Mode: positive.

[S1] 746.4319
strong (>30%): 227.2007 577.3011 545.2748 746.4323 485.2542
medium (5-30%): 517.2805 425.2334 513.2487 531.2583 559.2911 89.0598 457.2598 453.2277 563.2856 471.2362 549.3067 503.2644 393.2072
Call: Low-mass fragments fit 89.0598 C4H9O2+. No formula scored well. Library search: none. Retention 638 s.

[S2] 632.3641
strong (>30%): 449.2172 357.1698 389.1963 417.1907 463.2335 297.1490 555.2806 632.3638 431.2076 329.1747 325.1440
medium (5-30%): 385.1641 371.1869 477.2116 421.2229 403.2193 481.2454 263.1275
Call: Composition C31H54NO12+; not identified further. This scan alone may not settle the call. Much of the strong signal is not assigned to this ion. Retention 623 s.

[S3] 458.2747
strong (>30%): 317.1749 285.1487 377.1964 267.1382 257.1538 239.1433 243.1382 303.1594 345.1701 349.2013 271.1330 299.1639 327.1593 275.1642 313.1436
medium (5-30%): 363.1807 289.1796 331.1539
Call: Likely formula C23H36O8 ([M+NH4]+, ion C23H40NO8+). Much of the strong signal is not assigned to this ion. Retention 629 s.

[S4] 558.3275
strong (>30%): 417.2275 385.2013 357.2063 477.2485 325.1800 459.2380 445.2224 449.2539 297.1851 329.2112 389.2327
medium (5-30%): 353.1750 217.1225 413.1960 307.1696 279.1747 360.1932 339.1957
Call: Tentative composition C28H48NO10+. This ion alone may not settle the call. Much of the strong signal is not assigned to this ion. Retention 633 s.

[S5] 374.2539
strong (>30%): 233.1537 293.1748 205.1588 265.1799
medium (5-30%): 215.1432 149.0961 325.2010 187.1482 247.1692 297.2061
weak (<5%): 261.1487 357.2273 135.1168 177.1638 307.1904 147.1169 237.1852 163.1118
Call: Likely formula C19H32O6 ([M+NH4]+, ion C19H36NO6+). Retention 626 s.
Assigned peaks: 135.1168 C10H15+; 149.0961 C10H13O+; 187.1482 C14H19+; 205.1588 C14H21O+; 247.1692 C16H23O2+; 261.1487 C16H21O3+; 265.1799 C16H25O3+; 293.1748 C17H25O4+ (C2H11NO2 lost); 297.2061 C17H29O4+ (C2H7NO2 lost); 325.2010 C18H29O5+ (CH7NO lost); 357.2273 C19H33O6+ (NH3 lost)

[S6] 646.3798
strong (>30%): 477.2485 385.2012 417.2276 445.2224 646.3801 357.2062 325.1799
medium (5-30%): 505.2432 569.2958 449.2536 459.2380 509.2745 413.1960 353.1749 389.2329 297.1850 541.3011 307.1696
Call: Tentative composition C32H56NO12+. This scan alone may not settle the call. Much of the strong signal is not assigned to this ion. Retention 627 s.

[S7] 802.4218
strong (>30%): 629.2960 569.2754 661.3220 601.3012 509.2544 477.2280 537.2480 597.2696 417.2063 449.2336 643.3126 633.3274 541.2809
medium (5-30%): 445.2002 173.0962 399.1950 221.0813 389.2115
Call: No formula scored well. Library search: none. Retention 635 s.

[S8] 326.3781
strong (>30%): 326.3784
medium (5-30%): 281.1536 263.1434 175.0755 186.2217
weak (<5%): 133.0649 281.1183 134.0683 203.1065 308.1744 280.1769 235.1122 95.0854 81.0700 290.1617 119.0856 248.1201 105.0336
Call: Tentative composition C22H48N+. This scan alone may not settle the call. Retention 620 s.

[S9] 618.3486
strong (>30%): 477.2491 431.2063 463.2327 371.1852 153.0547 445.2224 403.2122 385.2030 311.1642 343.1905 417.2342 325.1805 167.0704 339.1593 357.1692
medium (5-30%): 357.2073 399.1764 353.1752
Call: Composition C30H52NO12+; not identified further. This scan alone may not settle the call. Much of the strong signal is not assigned to this ion. Retention 634 s.

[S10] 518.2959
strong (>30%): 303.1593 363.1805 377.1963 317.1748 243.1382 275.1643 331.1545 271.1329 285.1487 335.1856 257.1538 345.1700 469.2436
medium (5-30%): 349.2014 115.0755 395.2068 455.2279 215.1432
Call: Tentative composition C25H44NO10+. Much of the strong signal is not assigned to this ion. Retention 621 s.

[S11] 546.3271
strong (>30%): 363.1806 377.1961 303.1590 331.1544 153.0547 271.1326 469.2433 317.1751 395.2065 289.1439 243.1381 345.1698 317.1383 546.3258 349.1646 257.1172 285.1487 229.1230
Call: Low-mass fragments fit 153.0547 C8H9O3+. No formula scored well. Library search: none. Retention 624 s.

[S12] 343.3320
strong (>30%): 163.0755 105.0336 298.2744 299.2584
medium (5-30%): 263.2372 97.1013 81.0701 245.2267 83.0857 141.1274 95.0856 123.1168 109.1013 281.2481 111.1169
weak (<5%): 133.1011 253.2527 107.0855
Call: Tentative composition C20H43N2O2+. This spectrum alone may not be enough to confirm it. Retention 632 s.

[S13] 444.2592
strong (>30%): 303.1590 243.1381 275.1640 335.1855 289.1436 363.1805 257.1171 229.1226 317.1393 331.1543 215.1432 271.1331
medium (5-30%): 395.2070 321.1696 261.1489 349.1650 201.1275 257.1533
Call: Likely formula C22H34O8 ([M+NH4]+, ion C22H38NO8+). Retention 619 s.
Assigned peaks: 201.1275 C14H17O+; 215.1432 C15H19O+; 229.1226 C15H17O2+; 243.1381 C16H19O2+; 331.1543 C19H23O5+; 335.1855 C19H27O5+; 349.1650 C19H25O6+ (C3H13NO2 lost); 363.1805 C20H27O6+ (C2H11NO2 lost); 395.2070 C21H31O7+ (CH7NO lost)

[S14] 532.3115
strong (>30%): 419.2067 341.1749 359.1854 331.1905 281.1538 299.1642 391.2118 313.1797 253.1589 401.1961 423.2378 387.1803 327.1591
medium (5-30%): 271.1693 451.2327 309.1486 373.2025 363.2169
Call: Tentative composition C26H46NO10+. This scan alone may not settle the call. Much of the strong signal is not assigned to this ion. Retention 638 s.

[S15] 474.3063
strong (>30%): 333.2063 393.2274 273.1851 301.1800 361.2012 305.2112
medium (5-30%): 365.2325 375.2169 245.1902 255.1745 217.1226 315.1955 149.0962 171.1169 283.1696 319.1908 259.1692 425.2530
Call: Likely formula C24H40O8 ([M+NH4]+, ion C24H44NO8+). Much of the strong signal is not assigned to this ion. Retention 637 s.

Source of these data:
Source given for the study: environmental samples
Mass spectrometer: Q Exactive
Study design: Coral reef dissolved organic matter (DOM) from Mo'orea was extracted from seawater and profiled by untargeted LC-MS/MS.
Material: seawater DOM (PPL extract)
Setting: coral reef, Mo'orea
Method: Q Exactive LC-MS/MS, PPL extract
Title: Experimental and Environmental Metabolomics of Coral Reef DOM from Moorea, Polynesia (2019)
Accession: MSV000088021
